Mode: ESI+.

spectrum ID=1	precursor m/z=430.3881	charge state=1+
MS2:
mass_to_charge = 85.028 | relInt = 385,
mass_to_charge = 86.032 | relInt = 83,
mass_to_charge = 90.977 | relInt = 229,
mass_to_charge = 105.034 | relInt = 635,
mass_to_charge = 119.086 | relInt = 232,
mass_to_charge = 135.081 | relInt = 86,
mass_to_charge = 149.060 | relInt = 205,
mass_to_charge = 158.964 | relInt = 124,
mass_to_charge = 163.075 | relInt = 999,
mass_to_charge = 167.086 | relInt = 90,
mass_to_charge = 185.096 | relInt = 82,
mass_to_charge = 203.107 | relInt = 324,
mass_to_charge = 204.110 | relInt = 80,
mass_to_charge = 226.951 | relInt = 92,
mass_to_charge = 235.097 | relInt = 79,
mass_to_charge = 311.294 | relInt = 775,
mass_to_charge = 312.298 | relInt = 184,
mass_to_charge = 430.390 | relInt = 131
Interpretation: Composition C25H52NO4+; not identified further. This scan alone may not settle the call. Observed at 5.7 min.

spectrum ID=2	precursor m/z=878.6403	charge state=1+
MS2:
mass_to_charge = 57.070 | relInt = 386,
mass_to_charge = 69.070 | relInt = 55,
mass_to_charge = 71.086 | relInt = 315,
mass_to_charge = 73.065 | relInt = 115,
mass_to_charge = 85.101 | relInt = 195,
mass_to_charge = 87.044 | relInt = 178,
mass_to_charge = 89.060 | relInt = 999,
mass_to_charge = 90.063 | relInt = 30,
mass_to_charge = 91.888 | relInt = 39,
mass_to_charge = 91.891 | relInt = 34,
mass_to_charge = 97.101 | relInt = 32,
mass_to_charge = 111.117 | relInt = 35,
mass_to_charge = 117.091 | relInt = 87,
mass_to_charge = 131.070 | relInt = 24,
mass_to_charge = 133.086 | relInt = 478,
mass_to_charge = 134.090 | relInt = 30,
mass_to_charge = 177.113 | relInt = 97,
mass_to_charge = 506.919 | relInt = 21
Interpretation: Tentatively CCCCCCCCCCCCCOCCOCCOCCOCCOCCOCCOCCOCCOCCOCCOCCOCCOCCOCCOCCO or a related isomer (C43H88O16, [M+NH4]+). Likely class: Organooxygen compounds. Observed at 5.7 min.
Possible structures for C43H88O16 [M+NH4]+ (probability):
0.28 CCCCCCCCCCCCCOCCOCCOCCOCCOCCOCCOCCOCCOCCOCCOCCOCCOCCOCCOCCO
0.07 CC(C)CCCCCCCCCCOCCOCCOCCOCCOCCOCCOCCOCCOCCOCCOCCOCCOCCOCCOCCO
0.65 other
Assigned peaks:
m/z 177.113 C8H17O4+
m/z 133.086 C6H13O3+
m/z 117.091 C6H13O2+
m/z 89.060 C4H9O2+
m/z 87.044 C4H7O2+
m/z 85.101 C6H13+
m/z 73.065 C4H9O+
m/z 71.086 C5H11+
m/z 69.070 C5H9+
m/z 57.070 C4H9+

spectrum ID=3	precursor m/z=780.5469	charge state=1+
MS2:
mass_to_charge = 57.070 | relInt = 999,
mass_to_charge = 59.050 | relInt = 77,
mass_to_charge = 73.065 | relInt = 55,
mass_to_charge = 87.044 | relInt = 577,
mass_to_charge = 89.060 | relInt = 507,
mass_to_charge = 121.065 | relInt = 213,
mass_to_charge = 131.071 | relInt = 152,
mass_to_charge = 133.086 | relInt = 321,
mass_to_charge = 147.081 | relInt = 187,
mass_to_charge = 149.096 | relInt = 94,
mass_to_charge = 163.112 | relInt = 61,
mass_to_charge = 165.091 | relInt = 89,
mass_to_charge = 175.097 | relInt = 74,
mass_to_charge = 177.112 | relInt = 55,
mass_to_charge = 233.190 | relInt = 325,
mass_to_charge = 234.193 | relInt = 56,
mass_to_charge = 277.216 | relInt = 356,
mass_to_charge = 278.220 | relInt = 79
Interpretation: Ion C40H78NO13+, likely [M+NH4]+ of C40H74O13; structure open. Observed at 5.8 min.
Possible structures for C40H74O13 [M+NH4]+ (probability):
0.16 CCOCCOCCOCCOCCOCCOCCOCCOCCOCCOCCOCCOCCOc1ccc(C(C)(C)CC(C)(C)C)cc1 (in silico)
0.84 other
Assigned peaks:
m/z 277.216 C18H29O2+
m/z 233.190 C16H25O+
m/z 177.112 C8H17O4+
m/z 175.097 C8H15O4+
m/z 165.091 C10H13O2+
m/z 163.112 C11H15O+
m/z 149.096 C10H13O+
m/z 147.081 C10H11O+
m/z 133.086 C6H13O3+
m/z 131.071 C6H11O3+
m/z 121.065 C8H9O+
m/z 89.060 C4H9O2+
m/z 87.044 C4H7O2+
m/z 73.065 C4H9O+
m/z 59.050 C3H7O+
m/z 57.070 C4H9+

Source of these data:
Species: Homo sapiens
Acquired on: Q Exactive
Study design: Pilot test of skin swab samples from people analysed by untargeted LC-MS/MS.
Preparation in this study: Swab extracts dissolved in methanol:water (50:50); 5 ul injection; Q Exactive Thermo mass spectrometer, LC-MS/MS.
Sample: extract: methanol:water (50:50); material: skin swab; method: Q Exactive, LC-MS/MS
Study: CMI Loreal pilot swab samples test
MassIVE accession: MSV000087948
